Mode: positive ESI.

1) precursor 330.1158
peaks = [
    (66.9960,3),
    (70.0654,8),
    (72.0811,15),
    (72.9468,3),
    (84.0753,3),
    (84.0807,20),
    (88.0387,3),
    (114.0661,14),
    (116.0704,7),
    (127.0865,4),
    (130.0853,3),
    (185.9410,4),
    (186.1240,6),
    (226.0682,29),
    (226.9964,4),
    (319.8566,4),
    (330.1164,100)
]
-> Low-mass fragments fit 116.0704 C5H10NO2+, 114.0661 C4H8N3O+, 88.0387 C3H6NO2+, 84.0807 C5H10N+, 72.0811 C4H10N+, 70.0654 C4H8N+. Elutes at 41 s.

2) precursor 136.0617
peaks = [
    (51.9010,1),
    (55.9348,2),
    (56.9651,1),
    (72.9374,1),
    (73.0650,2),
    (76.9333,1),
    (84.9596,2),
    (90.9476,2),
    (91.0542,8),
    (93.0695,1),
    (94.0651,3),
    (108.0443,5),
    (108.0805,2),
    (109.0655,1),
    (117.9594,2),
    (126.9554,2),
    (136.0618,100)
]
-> Ion formula probably C5H6N5+. This spectrum alone may not be enough to confirm it. Elutes at 47 s.

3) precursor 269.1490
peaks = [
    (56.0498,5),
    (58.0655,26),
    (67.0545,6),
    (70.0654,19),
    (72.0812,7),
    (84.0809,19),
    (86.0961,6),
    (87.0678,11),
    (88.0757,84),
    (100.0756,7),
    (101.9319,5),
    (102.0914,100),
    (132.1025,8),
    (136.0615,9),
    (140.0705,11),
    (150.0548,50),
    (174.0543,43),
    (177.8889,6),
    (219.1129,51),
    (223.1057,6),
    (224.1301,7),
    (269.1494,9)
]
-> Low-mass fragments fit 132.1025 C6H14NO2+, 88.0757 C4H10NO+, 86.0961 C5H12N+, 84.0809 C5H10N+, 72.0812 C4H10N+, 70.0654 C4H8N+, 67.0545 C5H7+, 58.0655 C3H8N+, 56.0498 C3H6N+. Ranked ion formulas (unconfirmed): C13H21N2O4+, score 0.47. Elutes at 52 s.

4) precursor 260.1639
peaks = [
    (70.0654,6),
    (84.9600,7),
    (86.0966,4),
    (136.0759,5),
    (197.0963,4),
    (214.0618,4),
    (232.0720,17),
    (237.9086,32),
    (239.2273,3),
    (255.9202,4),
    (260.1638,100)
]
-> Low-mass fragments fit 136.0759 C8H10NO+, 86.0966 C5H12N+, 70.0654 C4H8N+. Elutes at 78 s.

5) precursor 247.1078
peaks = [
    (70.0653,7,"C4H8N+"),
    (84.0808,8,"C5H10N+"),
    (86.0965,11),
    (119.0488,5,"C8H7O+"),
    (120.0807,6,"C8H10N+"),
    (124.0868,20),
    (132.0804,7,"C9H10N+"),
    (146.0596,9,"C9H8NO+"),
    (155.1172,6),
    (156.0808,100,"C11H10N+ (C2H5NO3 lost)"),
    (160.0759,24,"C10H10NO+ (C3H5NO2 lost)"),
    (174.0911,24,"C11H12NO+ (C2H3NO2 lost)"),
    (184.0756,25,"C12H10NO+ (CH5NO2 lost)"),
    (188.0707,12,"C11H10NO2+ (C2H5NO lost)"),
    (201.1044,5),
    (202.0856,27,"C12H12NO2+ (CH3NO lost)"),
    (212.0699,6,"C13H10NO2+ (H2O + NH3 lost)"),
    (224.9269,33),
    (230.0809,24,"C13H12NO3+ (NH3 lost)")
]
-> Ion C13H15N2O3+, likely [M+H]+ of C13H14N2O3; structure open. Elutes at 79 s.
Structure candidates for C13H14N2O3 [M+H]+, most likely first: 0.27 O=C(O)C1Cc2c([nH]c3ccccc23)C(CO)N1 | 0.04 N-Acetyltryptophan, CC(=O)NC(Cc1c[nH]c2ccccc12)C(=O)O | 0.69 not listed

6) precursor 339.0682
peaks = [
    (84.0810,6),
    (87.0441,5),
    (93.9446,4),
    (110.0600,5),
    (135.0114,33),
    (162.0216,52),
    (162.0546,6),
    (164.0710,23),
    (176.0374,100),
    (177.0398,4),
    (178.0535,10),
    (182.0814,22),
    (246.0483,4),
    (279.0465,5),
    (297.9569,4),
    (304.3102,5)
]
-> Low-mass fragments fit 87.0441 C4H7O2+, 84.0810 C5H10N+. Elutes at 97 s.

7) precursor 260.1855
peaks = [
    (56.0500,10,"C3H6N+"),
    (70.0654,3),
    (74.0603,100,"C3H8NO+"),
    (84.0810,7,"C5H10N+"),
    (114.0660,6),
    (160.0759,5),
    (189.0914,6),
    (202.0866,11),
    (237.9083,6),
    (260.1859,15,"C13H26NO4+ (precursor)")
]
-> Ion formula probably C13H26NO4+. Elutes at 146 s.

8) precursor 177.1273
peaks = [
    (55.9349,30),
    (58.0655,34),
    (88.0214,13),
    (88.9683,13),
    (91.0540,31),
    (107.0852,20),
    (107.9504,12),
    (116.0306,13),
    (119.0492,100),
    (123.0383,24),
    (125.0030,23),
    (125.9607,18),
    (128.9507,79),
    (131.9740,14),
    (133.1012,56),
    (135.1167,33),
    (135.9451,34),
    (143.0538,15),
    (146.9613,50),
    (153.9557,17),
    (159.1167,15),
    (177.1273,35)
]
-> Composition C12H17O+; not identified further. Some main peaks are unassigned, so the spectrum may be mixed. Elutes at 162 s.

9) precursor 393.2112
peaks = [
    (70.0655,8,"C4H8N+"),
    (81.0700,5,"C6H9+"),
    (84.0807,20,"C5H10N+"),
    (86.0965,6,"C5H12N+"),
    (91.0540,4,"C7H7+"),
    (105.0699,4,"C8H9+"),
    (108.0443,25,"C6H6NO+"),
    (110.0713,6,"C5H8N3+"),
    (116.0703,6,"C5H10NO2+"),
    (120.0805,27,"C8H10N+"),
    (136.0764,5,"C8H10NO+"),
    (149.0234,7,"C8H5O3+"),
    (150.0268,6),
    (151.9972,4),
    (178.0503,7,"C9H8NO3+"),
    (183.0652,100,"C9H11O4+"),
    (206.0447,30,"C10H8NO4+"),
    (262.1193,4,"C13H16N3O3+"),
    (307.1229,5),
    (313.1494,5,"C13H21N4O5+ (C6H8 lost)"),
    (330.1849,5),
    (334.1152,4)
]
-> [M+H]+ of C19H28N4O5; a weak lead is Phe-Leu-Asn, CC(C)CC(NC(=O)C(N)Cc1ccccc1)C(=O)NC(CC(N)=O)C(=O)O or something close to it. Elutes at 182 s.

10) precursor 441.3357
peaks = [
    (59.0496,13,"C3H7O+"),
    (81.0699,19,"C6H9+"),
    (90.9769,17),
    (95.0853,46,"C7H11+"),
    (107.0854,17,"C8H11+"),
    (109.1012,41,"C8H13+"),
    (119.0853,35,"C9H11+"),
    (121.1010,31,"C9H13+"),
    (131.0855,12,"C10H11+"),
    (133.1016,27,"C10H13+"),
    (135.1165,16,"C10H15+"),
    (144.1019,100),
    (147.1173,12,"C11H15+"),
    (149.1314,13),
    (157.1013,13,"C12H13+"),
    (159.1169,19,"C12H15+"),
    (161.1325,30,"C12H17+"),
    (171.1169,13,"C13H15+"),
    (187.1483,19,"C14H19+"),
    (351.2507,14),
    (367.2991,17,"C26H39O+ (C3H6O2 lost)"),
    (441.3351,43,"C29H45O3+ (precursor)")
]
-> Ion formula probably C29H45O3+. Elutes at 295 s.

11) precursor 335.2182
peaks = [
    (63.9970,2),
    (69.0701,3,"C5H9+"),
    (82.9525,3),
    (90.8834,3),
    (93.0698,2,"C7H9+"),
    (95.0852,4,"C7H11+"),
    (109.1015,3,"C8H13+"),
    (112.8792,2),
    (119.0860,3,"C9H11+"),
    (121.1006,3,"C9H13+"),
    (185.8999,2),
    (208.7886,3),
    (243.1125,3),
    (317.2094,4,"C18H30NaO3+ (H2O lost)"),
    (335.2188,100,"C18H32NaO4+ (precursor)")
]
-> Ion formula probably C18H32NaO4+. Elutes at 309 s.

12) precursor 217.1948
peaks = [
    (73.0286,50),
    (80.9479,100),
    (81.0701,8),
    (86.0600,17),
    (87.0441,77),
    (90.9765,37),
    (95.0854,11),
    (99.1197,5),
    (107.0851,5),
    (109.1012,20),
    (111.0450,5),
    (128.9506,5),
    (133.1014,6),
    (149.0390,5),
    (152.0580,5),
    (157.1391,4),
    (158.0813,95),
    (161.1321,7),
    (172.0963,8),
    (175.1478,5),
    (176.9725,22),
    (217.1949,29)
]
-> Ion formula probably C16H25+. This spectrum alone may not be enough to confirm it. Some main peaks are unassigned, so the spectrum may be mixed. Elutes at 384 s.

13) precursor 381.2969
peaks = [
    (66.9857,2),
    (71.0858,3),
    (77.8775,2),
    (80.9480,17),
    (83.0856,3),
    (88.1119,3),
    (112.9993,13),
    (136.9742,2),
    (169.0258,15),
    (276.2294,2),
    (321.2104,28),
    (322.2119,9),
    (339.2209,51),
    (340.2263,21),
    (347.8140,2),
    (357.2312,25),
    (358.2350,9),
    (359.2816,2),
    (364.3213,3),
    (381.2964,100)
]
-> Low-mass fragments fit 88.1119 C5H14N+, 83.0856 C6H11+, 71.0858 C5H11+. Elutes at 413 s.

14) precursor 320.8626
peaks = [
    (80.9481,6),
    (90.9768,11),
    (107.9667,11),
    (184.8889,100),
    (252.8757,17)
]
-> Reads as inorganic or metal-containing ion. Elutes at 486 s.

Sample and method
Sample origin: Mus musculus
MS platform: Q Exactive
Preparation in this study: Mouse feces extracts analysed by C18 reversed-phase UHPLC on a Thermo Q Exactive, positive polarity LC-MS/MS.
Genotype: Fpr1 knockout
Material: feces
Medium: normal chow diet
Title: SEED - Fpr1
MassIVE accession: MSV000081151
